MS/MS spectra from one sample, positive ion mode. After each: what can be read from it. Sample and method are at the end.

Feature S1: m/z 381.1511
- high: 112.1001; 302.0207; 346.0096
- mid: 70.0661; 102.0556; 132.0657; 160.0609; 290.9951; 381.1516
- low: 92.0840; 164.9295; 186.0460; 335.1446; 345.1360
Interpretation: Ion formula probably C14H25N2O10+. Observed at 40 s.

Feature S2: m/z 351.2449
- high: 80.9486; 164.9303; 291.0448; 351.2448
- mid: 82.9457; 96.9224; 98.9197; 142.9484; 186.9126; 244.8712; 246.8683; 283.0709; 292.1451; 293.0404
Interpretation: Unassigned. Observed at 41 s.

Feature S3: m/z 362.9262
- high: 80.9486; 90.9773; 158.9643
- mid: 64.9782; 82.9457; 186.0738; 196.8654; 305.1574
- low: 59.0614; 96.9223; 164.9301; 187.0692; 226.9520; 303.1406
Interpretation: Reads as inorganic or metal-containing ion. A better scan would help confirm this. Observed at 43 s.

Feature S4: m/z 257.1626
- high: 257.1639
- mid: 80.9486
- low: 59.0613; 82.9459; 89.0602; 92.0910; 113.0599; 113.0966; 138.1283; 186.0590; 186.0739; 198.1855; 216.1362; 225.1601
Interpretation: Composition C14H22N2NaO+; not identified further. This ion alone may not settle the call. Observed at 48 s.

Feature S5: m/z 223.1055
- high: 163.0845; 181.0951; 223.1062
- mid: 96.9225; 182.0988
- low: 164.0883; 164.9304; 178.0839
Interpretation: Neutral losses: C2H2O to 181.0951, C2H4O2 to 163.0845. Observed at 50 s.

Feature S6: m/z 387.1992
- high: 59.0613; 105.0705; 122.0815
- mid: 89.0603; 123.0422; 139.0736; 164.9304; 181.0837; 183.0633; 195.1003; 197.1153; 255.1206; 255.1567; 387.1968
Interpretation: Neutral losses: C5H8O4 to 255.1567. By mass alone: 122.0815 C4H12NO3+, 105.0705 C8H9+, 89.0603 C4H9O2+, 59.0613 C2H7N2+. Formula candidates: C15H27N6O6+ 0.19. Observed at 51 s.

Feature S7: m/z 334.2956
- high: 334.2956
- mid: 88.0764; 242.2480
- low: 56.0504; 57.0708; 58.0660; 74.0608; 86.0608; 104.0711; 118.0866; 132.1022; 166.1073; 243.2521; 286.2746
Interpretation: Likely formula C18H39NO4 ([M+H]+, ion C18H40NO4+). Likely class: Organonitrogen compounds. Observed at 63 s.
Chance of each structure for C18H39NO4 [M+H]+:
- CCCCCCCCCCCC[N+]([O-])(CCO)CCOCCO (in silico), p=0.12
- 3-[2,3-dihydroxypropyl(dodecyl)amino]propane-1,2-diol, CCCCCCCCCCCCN(CC(O)CO)CC(O)CO, p=0.11
- something else, p=0.77

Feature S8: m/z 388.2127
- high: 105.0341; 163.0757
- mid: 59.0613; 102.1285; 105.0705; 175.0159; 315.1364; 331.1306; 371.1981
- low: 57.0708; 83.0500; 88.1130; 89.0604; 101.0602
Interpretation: Likely formula C22H26O5 ([M+NH4]+, ion C22H30NO5+). Observed at 69 s.

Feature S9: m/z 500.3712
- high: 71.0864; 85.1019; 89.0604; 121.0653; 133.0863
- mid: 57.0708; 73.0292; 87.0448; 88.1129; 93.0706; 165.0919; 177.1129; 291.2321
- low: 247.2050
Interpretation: By mass alone: 133.0863 C6H13O3+, 121.0653 C8H9O+, 89.0604 C4H9O2+, 88.1129 C5H14N+, 87.0448 C4H7O2+, 85.1019 C6H13+, 73.0292 C3H5O2+, 71.0864 C5H11+. Possible markers: 133.0863 (polyethylene glycol unit), 89.0604 (polyethylene glycol unit). Observed at 76 s.

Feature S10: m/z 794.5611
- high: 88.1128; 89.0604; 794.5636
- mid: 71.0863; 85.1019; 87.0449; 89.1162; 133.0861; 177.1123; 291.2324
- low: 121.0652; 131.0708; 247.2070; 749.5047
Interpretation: Neutral losses: C2H7N to 749.5047. By mass alone: 131.0708 C6H11O3+, 121.0652 C8H9O+, 89.0604 C4H9O2+, 88.1128 C5H14N+, 87.0449 C4H7O2+, 85.1019 C6H13+, 71.0863 C5H11+. Possible markers: 89.0604 (polyethylene glycol unit). Observed at 82 s.

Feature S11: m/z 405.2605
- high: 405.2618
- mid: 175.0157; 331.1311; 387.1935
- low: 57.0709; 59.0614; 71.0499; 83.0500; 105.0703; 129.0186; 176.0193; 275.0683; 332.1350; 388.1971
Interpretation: Composition C22H38NaO5+; not identified further. This ion alone may not settle the call. Observed at 82 s.

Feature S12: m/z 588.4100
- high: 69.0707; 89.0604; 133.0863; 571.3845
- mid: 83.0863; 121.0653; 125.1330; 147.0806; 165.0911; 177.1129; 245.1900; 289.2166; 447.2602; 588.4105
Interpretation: Neutral losses: NH3 to 571.3845. By mass alone: 133.0863 C6H13O3+, 125.1330 C9H17+, 121.0653 C8H9O+, 89.0604 C4H9O2+, 83.0863 C6H11+, 69.0707 C5H9+. Possible markers: 133.0863 (polyethylene glycol unit), 89.0604 (polyethylene glycol unit). Observed at 82 s.

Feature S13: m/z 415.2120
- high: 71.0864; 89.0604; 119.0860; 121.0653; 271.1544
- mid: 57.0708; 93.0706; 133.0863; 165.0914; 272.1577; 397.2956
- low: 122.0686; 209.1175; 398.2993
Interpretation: Likely formula C24H30O6 ([M+H]+, ion C24H31O6+). A better scan would help confirm this. Observed at 90 s.

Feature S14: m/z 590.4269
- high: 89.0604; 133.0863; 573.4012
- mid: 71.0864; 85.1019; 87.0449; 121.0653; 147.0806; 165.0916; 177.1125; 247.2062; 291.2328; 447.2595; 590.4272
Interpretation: Neutral losses: NH3 to 573.4012. Tentatively CCCCCCCCCc1ccc(OCCOCCOCCOCCOCCOCCOCCOCCO)cc1 or a related isomer (C31H56O9, [M+NH4]+). Likely class: Phenol ethers. Observed at 91 s.
Chance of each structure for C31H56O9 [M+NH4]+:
- CCCCCCCCCc1ccc(OCCOCCOCCOCCOCCOCCOCCOCCO)cc1, p=0.42
- CCCCCCC(C)(C)c1ccc(OCCOCCOCCOCCOCCOCCOCCOCCO)cc1, p=0.07
- CCC(C)CCC(CC)c1ccc(OCCOCCOCCOCCOCCOCCOCCOCCO)cc1, p=0.03
- something else, p=0.48

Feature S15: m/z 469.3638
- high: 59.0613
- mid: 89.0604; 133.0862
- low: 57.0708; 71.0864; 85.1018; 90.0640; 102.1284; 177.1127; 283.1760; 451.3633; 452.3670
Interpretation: Ion formula probably C26H49N2O5+. This ion alone may not settle the call. Observed at 106 s.

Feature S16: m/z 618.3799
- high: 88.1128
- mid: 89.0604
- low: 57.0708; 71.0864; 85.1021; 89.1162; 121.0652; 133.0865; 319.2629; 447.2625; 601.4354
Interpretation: By mass alone: 133.0865 C6H13O3+, 89.0604 C4H9O2+, 88.1128 C5H14N+. Formula candidates: C38H52NO6+ 0.60. Observed at 110 s.

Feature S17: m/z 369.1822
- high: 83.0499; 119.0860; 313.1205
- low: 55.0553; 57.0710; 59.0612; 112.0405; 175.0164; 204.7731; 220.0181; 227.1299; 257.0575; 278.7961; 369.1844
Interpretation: Neutral losses: C4H8 to 313.1205. By mass alone: 119.0860 C9H11+, 83.0499 C5H7O+, 59.0612 C2H7N2+. Formula candidates: C21H25N2O4+ 0.48. Observed at 111 s.

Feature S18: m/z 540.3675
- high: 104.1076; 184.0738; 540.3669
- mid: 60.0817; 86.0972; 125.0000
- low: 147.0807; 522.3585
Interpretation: Likely formula C26H54NO8P ([M+H]+, ion C26H55NO8P+). Likely class: Glycerophospholipids. Observed at 113 s.

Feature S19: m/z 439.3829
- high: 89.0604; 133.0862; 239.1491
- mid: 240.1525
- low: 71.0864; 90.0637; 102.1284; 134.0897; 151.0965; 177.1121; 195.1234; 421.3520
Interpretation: Likely formula C23H48O6 ([M+NH4]+, ion C23H52NO6+). Likely class: Organooxygen compounds. The selected precursor is its M+1 isotope peak. Observed at 123 s.

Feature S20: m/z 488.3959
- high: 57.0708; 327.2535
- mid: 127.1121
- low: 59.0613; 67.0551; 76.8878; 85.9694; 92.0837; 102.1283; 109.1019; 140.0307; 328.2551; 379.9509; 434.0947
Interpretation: Ion formula probably C27H54NO6+. Observed at 129 s.

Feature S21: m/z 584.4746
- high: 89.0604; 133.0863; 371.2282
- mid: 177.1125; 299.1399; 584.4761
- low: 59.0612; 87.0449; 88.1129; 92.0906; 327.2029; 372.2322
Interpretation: Tentatively CCCCCCCCCCCCCCOCCOCCOCCOCCOCCOCCOCCOCCO or a related isomer (C30H62O9, [M+NH4]+). Likely class: Organooxygen compounds. Observed at 137 s.
Chance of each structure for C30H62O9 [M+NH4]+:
- CCCCCCCCCCCCCCOCCOCCOCCOCCOCCOCCOCCOCCO, p=0.59
- something else, p=0.41

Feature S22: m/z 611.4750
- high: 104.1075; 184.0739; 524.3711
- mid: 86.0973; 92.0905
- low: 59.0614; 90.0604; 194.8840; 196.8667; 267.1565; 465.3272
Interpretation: By mass alone: 104.1075 C5H14NO+, 86.0973 C5H12N+. Possible markers: 104.1075 (choline). Observed at 145 s.

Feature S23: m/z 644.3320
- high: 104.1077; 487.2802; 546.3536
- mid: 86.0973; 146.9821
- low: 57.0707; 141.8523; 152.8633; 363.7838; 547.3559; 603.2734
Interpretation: By mass alone: 104.1077 C5H14NO+, 86.0973 C5H12N+. Possible markers: 104.1077 (choline). Observed at 145 s.

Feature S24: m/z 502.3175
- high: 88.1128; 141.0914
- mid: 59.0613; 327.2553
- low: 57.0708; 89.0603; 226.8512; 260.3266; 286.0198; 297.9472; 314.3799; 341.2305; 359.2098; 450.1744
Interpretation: By mass alone: 141.0914 C8H13O2+, 89.0603 C4H9O2+, 88.1128 C5H14N+. Formula candidates: C29H44NO6+ 0.64. Observed at 175 s.

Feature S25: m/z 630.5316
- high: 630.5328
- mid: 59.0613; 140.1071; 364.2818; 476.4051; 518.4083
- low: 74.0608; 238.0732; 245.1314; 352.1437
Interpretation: By mass alone: 74.0608 C3H8NO+, 59.0613 C2H7N2+. Observed at 181 s.

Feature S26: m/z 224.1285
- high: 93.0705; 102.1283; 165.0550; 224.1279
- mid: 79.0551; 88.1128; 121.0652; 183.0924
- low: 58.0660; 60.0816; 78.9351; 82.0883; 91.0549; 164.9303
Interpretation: Neutral losses: C3H9N to 165.0550. Composition C12H18NO3+; not identified further. Observed at 182 s.

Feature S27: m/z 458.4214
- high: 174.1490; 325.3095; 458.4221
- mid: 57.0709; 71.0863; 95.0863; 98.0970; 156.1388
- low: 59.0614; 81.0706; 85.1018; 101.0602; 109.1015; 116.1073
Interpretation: Composition C27H56NO4+; not identified further. Likely class: Fatty Acyls. Observed at 196 s.

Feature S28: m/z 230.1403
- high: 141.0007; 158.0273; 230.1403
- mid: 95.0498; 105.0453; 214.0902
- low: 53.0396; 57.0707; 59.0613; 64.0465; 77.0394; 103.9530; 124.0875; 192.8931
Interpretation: By mass alone: 124.0875 C6H10N3+, 105.0453 C6H5N2+, 95.0498 C6H7O+, 59.0613 C2H7N2+, 57.0707 C4H9+. Observed at 201 s.

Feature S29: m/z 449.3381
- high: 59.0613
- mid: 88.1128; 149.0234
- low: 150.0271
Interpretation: By mass alone: 88.1128 C5H14N+, 59.0613 C2H7N2+. Formula candidates: C26H45N2O4+ 0.77. If right, neutral C26H44N2O4, [M+H]+. Observed at 232 s.

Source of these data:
Source: Homo sapiens
Extract: chloroform/methanol (2:1)
Method: positive mode (ESI+)
Material: plasma
Title: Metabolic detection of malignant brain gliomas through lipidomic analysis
